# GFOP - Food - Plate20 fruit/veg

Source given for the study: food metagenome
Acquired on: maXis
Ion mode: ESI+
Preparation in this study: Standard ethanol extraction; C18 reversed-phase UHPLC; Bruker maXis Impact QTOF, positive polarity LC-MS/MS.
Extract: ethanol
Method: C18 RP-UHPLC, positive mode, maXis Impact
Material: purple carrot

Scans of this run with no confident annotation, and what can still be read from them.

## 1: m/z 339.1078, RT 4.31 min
117.0333	101	C8H5O+
145.0279	590	C9H5O2+ (C7H14O6 lost)
146.0308	50
149.0596	94	C9H9O2+ (C7H10O6 lost)
177.0543	999	C10H9O3+ (C6H10O5 lost)
178.0579	92
Result: Tentatively HY-N2723, COc1cc(C=CC(=O)OCC2OC(O)C(O)C(O)C2O)ccc1O or a related isomer (C16H20O9, [M+H-H2O]+). Likely class: Cinnamic acids and derivatives.
Structure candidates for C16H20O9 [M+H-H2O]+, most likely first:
- HY-N2723, COc1cc(C=CC(=O)OCC2OC(O)C(O)C(O)C2O)ccc1O: 19%
- Feruloyl Hexoside, COc1cc(C=CC(=O)OC2OC(CO)C(O)C(O)C2O)ccc1O: 14%
- other: 67%

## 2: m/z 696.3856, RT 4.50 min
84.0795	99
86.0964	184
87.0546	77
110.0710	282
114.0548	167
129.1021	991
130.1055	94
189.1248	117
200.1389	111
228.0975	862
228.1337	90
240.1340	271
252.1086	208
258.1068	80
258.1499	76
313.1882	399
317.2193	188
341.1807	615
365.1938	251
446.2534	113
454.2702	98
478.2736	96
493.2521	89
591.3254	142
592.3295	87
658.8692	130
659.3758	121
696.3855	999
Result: Small ions: 114.0548 C5H8NO2+, 110.0710 C5H8N3+, 87.0546 C3H7N2O+, 86.0964 C5H12N+. Commonly read as 110.0710 (histidine immonium), 86.0964 (leucine or isoleucine immonium), though other structures fit.

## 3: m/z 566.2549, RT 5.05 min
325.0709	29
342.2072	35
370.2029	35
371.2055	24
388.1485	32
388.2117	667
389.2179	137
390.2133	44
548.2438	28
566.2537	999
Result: Candidate ion formulas, none certain: C23H40N3O13+ (96% of fragment height).

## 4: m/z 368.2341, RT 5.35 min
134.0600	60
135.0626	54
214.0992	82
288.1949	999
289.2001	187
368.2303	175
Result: Candidate ion formulas, none certain: C22H30N3O2+ (70% of fragment height).

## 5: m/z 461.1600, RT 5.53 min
121.0282	999	C7H5O2+
122.0331	104
203.0844	95	C16H11+
231.0777	61
232.0786	74
248.0847	94
259.0742	76	C18H11O2+
260.0856	41
261.0903	59	C18H13O2+
263.1043	256
265.0782	41
276.0794	158	C18H12O3+•
277.0831	90
278.0880	32
291.1017	666	C19H15O3+ (C8H10O4 lost)
292.1088	291	C19H16O3+•
293.0805	102	C18H13O4+ (C9H12O3 lost)
305.1260	40
308.1061	144
323.1274	547	C20H19O4+ (C7H6O3 lost)
324.1306	89
Result: C27H25O7+; most likely C27H24O7 as [M+H]+. No structure assigned.

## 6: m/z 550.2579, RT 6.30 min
76.0222	73	C2H6NS+
116.0166	77	C4H6NOS+
129.0665	103	C5H9N2O2+
130.0315	150	C5H8NOS+
142.0309	66
143.0845	66	C11H11+
144.0100	147
145.0616	175	C5H9N2O3+
162.0214	655	C5H8NO3S+
163.0233	86
179.0484	924
180.0493	69
187.0512	76
233.0587	211
242.1872	65
243.1746	637	C17H23O+
244.1774	101
245.0582	79
275.1452	999	C17H23OS+
276.1501	197
300.1788	125
308.0924	68
318.1901	169
403.2050	507	C22H31N2O3S+ (C5H9NO4 lost)
404.2071	161
421.2106	101	C25H29N2O4+ (C2H11NO3S lost)
475.2257	362	C25H35N2O5S+ (C2H5NO2 lost)
476.2280	77
Result: C27H40N3O7S+; most likely C27H39N3O7S as [M+H]+. No structure assigned. Likely class: Carboxylic acids and derivatives.

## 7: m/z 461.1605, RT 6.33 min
121.0277	134	C7H5O2+
133.0638	51	C9H9O+
137.0591	734	C8H9O2+
138.0631	87
161.0590	312	C10H9O2+
199.0754	276	C13H11O2+
203.0864	122	C16H11+
220.0887	31
231.0805	280	C17H11O+
232.0864	97
233.0914	32
248.0808	117
249.0891	52
259.0748	352	C18H11O2+
260.0828	279	C18H12O2+•
261.0889	73
263.1062	273	C18H15O2+ (C9H10O5 lost)
264.1115	41
276.0778	217	C18H12O3+•
277.0843	83	C18H13O3+ (C9H12O4 lost)
291.1012	999	C19H15O3+ (C8H10O4 lost)
292.1076	297
293.0784	37
293.1068	46
295.1321	37
308.1015	53
323.1282	187	C20H19O4+ (C7H6O3 lost)
324.1285	61
Result: C27H25O7+; most likely C27H24O7 as [M+H]+. No structure assigned.

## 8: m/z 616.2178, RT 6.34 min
121.0278	53	C7H5O2+
137.0593	389	C8H9O2+
161.0586	337
162.0629	44
199.0741	117	C13H11O2+
259.0745	130	C18H11O2+
260.0848	36
263.1069	77	C18H15O2+
276.0802	49
291.1010	999	C19H15O3+
292.1055	333
295.1249	31
308.1070	32
323.0674	37
323.1272	571	C20H19O4+
324.1346	99
351.9624	33
393.9706	63
413.9743	38
429.1328	35
437.2000	42
475.9955	47
477.9944	77
540.0069	169
558.0205	92
Result: [M+NH4]+ of C34H30O10, probably Quiquesetinerviusin a, COc1cc(C2Oc3c(OC)cc(C=CCOC(=O)c4ccc(O)cc4)cc3C2COC(=O)c2ccc(O)cc2)ccc1O.
Structure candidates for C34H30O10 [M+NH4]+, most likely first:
- Quiquesetinerviusin a, COc1cc(C2Oc3c(OC)cc(C=CCOC(=O)c4ccc(O)cc4)cc3C2COC(=O)c2ccc(O)cc2)ccc1O: 74%
- other: 26%

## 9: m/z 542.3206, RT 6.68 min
86.0975	90
135.1161	41	C10H15+
146.9584	45
146.9824	999	C2H5NaO4P+
164.9866	39
337.2715	608
338.2778	251
339.2791	45
359.2244	43
359.2635	54
439.2367	51
457.2344	60
483.2493	731	C23H41NaO7P+ (C3H9N lost)
484.2496	185
542.3232	394	C26H50NNaO7P+ precursor
Result: C26H50NNaO7P+; most likely C26H50NO7P as [M+Na]+. No structure assigned. Likely class: Glycerophospholipids.

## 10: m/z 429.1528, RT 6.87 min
83.0476	318	C3H8NaO+
133.0643	629	C9H9O+
137.0585	390
147.0424	123	C7H8NaO2+
149.0591	179	C9H9O2+
151.0755	187	C9H11O2+
161.0593	326	C10H9O2+
165.0552	235	C9H9O3+
176.0479	196
177.0552	324	C10H9O3+
179.0687	275	C8H12NaO3+
189.0907	366	C12H13O2+
191.0697	999	C11H11O3+
203.1057	198	C13H15O2+
207.0648	757	C11H11O4+
207.0992	200	C10H16NaO3+
208.0700	202
209.0802	939	C11H13O4+
217.0846	179
219.1000	458
220.1048	146
233.1172	260	C14H17O3+ (C7H9NaO5 lost)
235.0594	451	C12H11O5+ (C9H15NaO3 lost)
235.0980	179
247.0962	245	C14H15O4+ (C7H11NaO4 lost)
261.1086	207	C13H18NaO4+ (C8H8O4 lost)
291.1215	173
329.0998	451
Result: Tentatively CC=C(C)C(=O)OC(c1cc(OC)c2c(c1)OCO2)C(C)OC(=O)C1(C)OC1C or a related isomer (C21H26O8, [M+Na]+). Likely class: Benzodioxoles.
Structure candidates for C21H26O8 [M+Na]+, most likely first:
- CC=C(C)C(=O)OC(c1cc(OC)c2c(c1)OCO2)C(C)OC(=O)C1(C)OC1C: 19%
- COc1cc(C(OC(=O)C=C(C)C)C(C)OC(=O)C2(C)OC2C)cc2c1OCO2: 14%
- other: 67%

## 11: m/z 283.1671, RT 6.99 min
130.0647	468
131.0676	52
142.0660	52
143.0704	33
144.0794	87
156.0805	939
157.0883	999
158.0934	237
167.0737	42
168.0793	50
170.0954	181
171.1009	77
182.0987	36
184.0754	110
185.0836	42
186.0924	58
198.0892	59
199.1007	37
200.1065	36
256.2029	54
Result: Unassigned.

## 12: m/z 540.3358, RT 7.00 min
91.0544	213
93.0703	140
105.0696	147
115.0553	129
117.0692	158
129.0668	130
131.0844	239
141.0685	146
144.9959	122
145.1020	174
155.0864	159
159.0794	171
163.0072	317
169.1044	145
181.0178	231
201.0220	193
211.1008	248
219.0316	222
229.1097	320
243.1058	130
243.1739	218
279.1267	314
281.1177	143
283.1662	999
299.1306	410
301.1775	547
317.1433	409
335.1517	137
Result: Small ions: 145.1020 C11H13+, 117.0692 C9H9+, 105.0696 C8H9+, 93.0703 C7H9+, 91.0544 C7H7+. Commonly read as 91.0544 (benzyl or tropylium), though other structures fit.

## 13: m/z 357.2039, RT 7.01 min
93.0696	149	C7H9+
95.0852	153	C7H11+
105.0690	200	C8H9+
107.0851	229	C8H11+
119.0852	982	C9H11+
121.0653	100	C8H9O+
121.1008	434	C9H13+
125.0963	173	C8H13O+
133.1011	879	C10H13+
135.0807	93	C9H11O+
147.0815	109
147.1174	382	C11H15+
149.1317	147	C11H17+
157.1013	233	C12H13+
161.0956	176	C11H13O+ (C9H17NaO3 lost)
165.0900	97	C10H13O2+ (C10H17NaO2 lost)
171.1181	116
175.1115	302	C12H15O+ (C8H15NaO3 lost)
175.1488	507	C13H19+ (C7H11NaO4 lost)
177.1297	109
189.1632	545	C14H21+ (C6H9NaO4 lost)
203.0889	96
217.1587	443	C15H21O+ (C5H9NaO3 lost)
229.1026	131
235.1712	133
257.1520	999
258.1539	167
357.2025	150	C20H30NaO4+ precursor
Result: C20H30NaO4+; most likely C20H30O4 as [M+Na]+. No structure assigned.
Structure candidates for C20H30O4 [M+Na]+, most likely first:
- Crispanone, CC=C(C)C(=O)OC1C=C(C)CCC2(O)C(C(C)C)CC(=O)C12C: 18%
- Lapidine, CC=C(C)C(=O)OC1CC(C)=CC(=O)C2(C)CCC(O)(C(C)C)C12: 9%
- other: 73%

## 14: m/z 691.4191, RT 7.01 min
123.0415	66	C5H8NaO2+
257.1509	808	C15H22NaO2+
258.1543	127
275.1615	92	C15H24NaO3+
357.2035	999	C20H30NaO4+
358.2072	214
359.2103	30
Result: Best ion formula, uncertain: C40H60NaO8+.

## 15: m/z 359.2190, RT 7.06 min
93.0702	157	C7H9+
95.0817	42
105.0708	112	C8H9+
107.0847	123	C8H11+
109.1019	49	C8H13+
119.0858	215	C9H11+
121.0990	85
123.0417	119	C5H8NaO2+
125.0971	52
131.0847	47	C10H11+
133.1012	164	C10H13+
135.1154	178
141.0895	63	C6H14NaO2+
145.1014	105	C11H13+
147.1153	59
159.1142	113
175.1471	153	C13H19+ (C7H13NaO4 lost)
189.1657	52
201.1252	265	C12H18NaO+ (C8H14O3 lost)
201.1644	74	C15H21+ (C5H11NaO4 lost)
217.1564	53	C13H22NaO+ (C7H10O3 lost)
219.1308	50
241.1553	68	C15H22NaO+ (C5H10O3 lost)
257.1483	62
259.1645	591
260.1646	70
359.2187	999	C20H32NaO4+ precursor
Result: C20H32NaO4+; most likely C20H32O4 as [M+Na]+. No structure assigned. Likely class: Prenol lipids.

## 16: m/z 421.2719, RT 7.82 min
98.9842	259	H4O4P+
155.0101	999	C3H8O5P+
156.0138	66
183.0406	431	C5H12O5P+
203.0535	50
Result: Best ion formula, uncertain: C21H42O6P+.

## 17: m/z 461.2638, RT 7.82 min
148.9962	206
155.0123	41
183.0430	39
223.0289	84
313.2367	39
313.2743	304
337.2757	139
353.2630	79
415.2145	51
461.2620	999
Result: Tentatively CCCCCCCCCCCCCCCC(=O)OCC(O)COP(=O)(O)OCC or a related isomer (C21H43O7P, [M+Na]+).

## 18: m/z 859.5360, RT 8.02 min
119.0842	33
123.0416	429	C5H8NaO2+
124.0445	31
161.1311	93
241.1561	239	C15H22NaO+
242.1573	37
283.0206	37
283.1659	804	C17H24NaO2+
284.1685	150
341.2086	634	C20H30NaO3+
342.2129	108
441.2607	999
442.2645	254
443.2674	39
Result: Best ion formula, uncertain: C50H76NaO10+. Likely class: Prenol lipids.

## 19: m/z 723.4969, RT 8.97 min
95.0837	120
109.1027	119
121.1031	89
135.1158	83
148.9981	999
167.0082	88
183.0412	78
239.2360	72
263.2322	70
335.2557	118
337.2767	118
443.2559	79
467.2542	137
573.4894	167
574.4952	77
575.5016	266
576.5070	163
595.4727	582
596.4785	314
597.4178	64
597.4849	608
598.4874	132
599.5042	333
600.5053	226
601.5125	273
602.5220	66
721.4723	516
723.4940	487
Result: Best ion formula, uncertain: C41H72O8P+. This ion alone may not settle the call.
